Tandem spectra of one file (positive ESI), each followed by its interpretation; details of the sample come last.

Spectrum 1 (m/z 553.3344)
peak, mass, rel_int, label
1, 439.2739, 3.9, 
2, 438.2713, 30.2, C21H36N5O5+
3, 425.2751, 4.5, C21H37N4O5+
4, 410.2761, 16.9, C20H36N5O4+
5, 393.2495, 2.9, 
6, 367.2341, 6.3, C18H31N4O4+
7, 339.2025, 23.8, C16H27N4O4+
8, 325.1881, 3.2, 
9, 311.2075, 16.1, 
10, 310.2120, 22.6, C16H28N3O3+
11, 296.1962, 3.6, 
12, 282.2173, 4.1, C15H28N3O2+
13, 271.1299, 2.7, 
14, 228.1710, 5.5, C11H22N3O2+
15, 226.1187, 41.1, C10H16N3O3+
16, 215.1392, 13.3, C10H19N2O3+
17, 211.1442, 60.8, C11H19N2O2+
18, 184.1523, 3.2, 
19, 183.1492, 98.8, C10H19N2O+
20, 183.1140, 2.8, 
21, 177.1122, 3.0, 
22, 169.0971, 3.0, 
23, 157.0975, 2.7, 
24, 134.0895, 3.5, 
25, 133.0859, 15.2, 
26, 129.0657, 4.6, C5H9N2O2+
27, 116.0706, 14.5, C5H10NO2+
28, 115.0864, 7.3, C5H11N2O+
29, 101.0708, 4.4, C4H9N2O+
30, 91.0639, 2.8, 
31, 90.0629, 4.2, 
32, 89.0598, 25.6, 
33, 87.0441, 2.7, 
34, 86.0965, 9.2, C5H12N+
35, 72.0811, 7.5, C4H10N+
36, 70.0654, 100.0, C4H8N+
What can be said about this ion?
Likely formula C26H44N6O7 ([M+H]+, ion C26H45N6O7+). (p = 0.70). Elutes at 2.8 min.

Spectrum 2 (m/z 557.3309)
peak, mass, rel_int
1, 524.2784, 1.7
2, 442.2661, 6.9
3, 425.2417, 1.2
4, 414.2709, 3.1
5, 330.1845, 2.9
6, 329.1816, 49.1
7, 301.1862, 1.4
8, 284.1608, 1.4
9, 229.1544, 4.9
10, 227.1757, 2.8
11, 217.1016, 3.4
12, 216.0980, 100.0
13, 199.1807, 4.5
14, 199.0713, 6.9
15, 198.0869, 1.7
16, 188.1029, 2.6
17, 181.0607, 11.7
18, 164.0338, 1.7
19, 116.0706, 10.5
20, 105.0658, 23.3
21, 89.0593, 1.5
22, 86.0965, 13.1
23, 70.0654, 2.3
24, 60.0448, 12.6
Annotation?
By mass alone: 116.0706 C5H10NO2+, 105.0658 C3H9N2O2+, 86.0965 C5H12N+, 60.0448 C2H6NO+. Tentative formulas, best first: C28H46N4NaO6+ 0.09. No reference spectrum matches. Elutes at 2.9 min.

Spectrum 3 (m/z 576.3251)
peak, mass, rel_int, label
1, 499.2632, 1.0, 
2, 480.2416, 1.1, 
3, 233.1024, 1.2, 
4, 219.1228, 2.2, 
5, 177.1120, 2.9, 
6, 175.0964, 1.8, 
7, 147.0648, 1.8, 
8, 133.0859, 11.3, 
9, 131.0703, 5.0, C6H11O3+
10, 117.0547, 1.1, 
11, 103.0751, 1.7, 
12, 103.0390, 20.1, C4H7O3+
13, 89.0598, 21.2, C4H9O2+
14, 88.0474, 1.4, 
15, 87.0441, 100.0, C4H7O2+
16, 86.0965, 1.6, 
17, 73.0286, 2.1, 
18, 70.0654, 5.8, 
19, 59.0496, 1.6, 
What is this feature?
[M+NH4]+ of C24H46O14; best candidate, uncertain: CC(=O)OCCOCCOCCOCCOCCOCCOCCOCCOCCOCCOCC(=O)O. (p = 0.52). Elutes at 3.3 min.
Ranked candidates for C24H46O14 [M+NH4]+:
- CC(=O)OCCOCCOCCOCCOCCOCCOCCOCCOCCOCCOCC(=O)O (0.52)
- O=CCOCCOCCOCCOCCOCCOCCOCCOCCOCCOCCOCC(=O)O (0.06)
- other (0.42)

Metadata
Organism: Homo sapiens
Mass spectrometer: Q Exactive
Study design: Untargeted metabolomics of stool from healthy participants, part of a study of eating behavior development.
Material: stool
Extract: ethanol-water (9:1)
Clinical group: healthy
Method: C18 RP-UHPLC, Q Exactive, positive mode
Project: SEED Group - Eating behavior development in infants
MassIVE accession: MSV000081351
